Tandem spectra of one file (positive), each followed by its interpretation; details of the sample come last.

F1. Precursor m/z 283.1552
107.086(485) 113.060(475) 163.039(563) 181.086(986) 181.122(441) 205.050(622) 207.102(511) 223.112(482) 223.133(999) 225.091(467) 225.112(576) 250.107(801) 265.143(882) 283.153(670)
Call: C15H23O5+; most likely C15H22O5 as [M+H]+. No structure assigned. (p = 0.78). Elutes at 6.7 min.
Peak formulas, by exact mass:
  m/z 107.086 C8H11+ (loss of C7H12O5)
  m/z 113.060 C6H9O2+ (loss of C9H14O3)
  m/z 181.086 C10H13O3+ (loss of C5H10O2)
  m/z 181.122 C11H17O2+ (loss of C4H6O3)
  m/z 207.102 C12H15O3+ (loss of C3H8O2)
  m/z 223.133 C13H19O3+ (loss of C2H4O2)
  m/z 225.112 C12H17O4+ (loss of C3H6O)
  m/z 265.143 C15H21O4+ (loss of H2O)
  m/z 283.153 C15H23O5+ (precursor)

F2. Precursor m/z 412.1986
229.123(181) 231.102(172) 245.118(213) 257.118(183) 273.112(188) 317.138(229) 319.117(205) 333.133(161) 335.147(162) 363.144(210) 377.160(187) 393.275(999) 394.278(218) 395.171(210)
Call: C20H30NO8+; most likely C20H26O8 as [M+NH4]+. No structure assigned. (p = 0.96). Elutes at 6.8 min.
Peak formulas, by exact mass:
  m/z 229.123 C15H17O2+ (loss of C5H13NO6)
  m/z 231.102 C14H15O3+ (loss of C6H15NO5)
  m/z 245.118 C15H17O3+ (loss of C5H13NO5)
  m/z 317.138 C18H21O5+ (loss of C2H9NO3)
  m/z 319.117 C17H19O6+ (loss of C3H11NO2)
  m/z 333.133 C18H21O6+ (loss of C2H9NO2)
  m/z 363.144 C19H23O7+ (loss of CH7NO)
  m/z 377.160 C20H25O7+ (loss of H2O + NH3)
  m/z 395.171 C20H27O8+ (loss of NH3)

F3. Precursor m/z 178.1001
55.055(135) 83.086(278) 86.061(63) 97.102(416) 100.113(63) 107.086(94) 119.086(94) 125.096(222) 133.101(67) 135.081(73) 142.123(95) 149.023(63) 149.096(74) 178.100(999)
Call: C8H17ClNO+; most likely C8H16ClNO as [M+H]+. No structure assigned. (p = 0.82). Elutes at 6.8 min.
Peak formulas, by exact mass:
  m/z 55.055 C4H7+ (loss of C4H10ClNO)
  m/z 83.086 C6H11+ (loss of C2H6ClNO)
  m/z 86.061 C4H8NO+ (loss of C4H9Cl)
  m/z 97.102 C7H13+ (loss of CH4ClNO)
  m/z 100.113 C6H14N+ (loss of C2H3ClO)
  m/z 142.123 C8H16NO+ (loss of HCl)
  m/z 178.100 C8H17ClNO+ (precursor)
Chance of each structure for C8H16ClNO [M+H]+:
  8-chlorooctanamide, NC(=O)CCCCCCCCl 0.33
  3-chlorooctanamide, CCCCCC(Cl)CC(N)=O 0.06
  not listed 0.61

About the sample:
Listed for the study as a whole: Synechococcus, environmental samples
Acquired on: Q Exactive HF-X
Preparation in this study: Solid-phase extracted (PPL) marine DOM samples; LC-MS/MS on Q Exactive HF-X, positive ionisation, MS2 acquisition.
Method: positive mode, MS2, Q Exactive HF-X
Title: DOM Interlab-LCMS 2021 - lab 18
Repository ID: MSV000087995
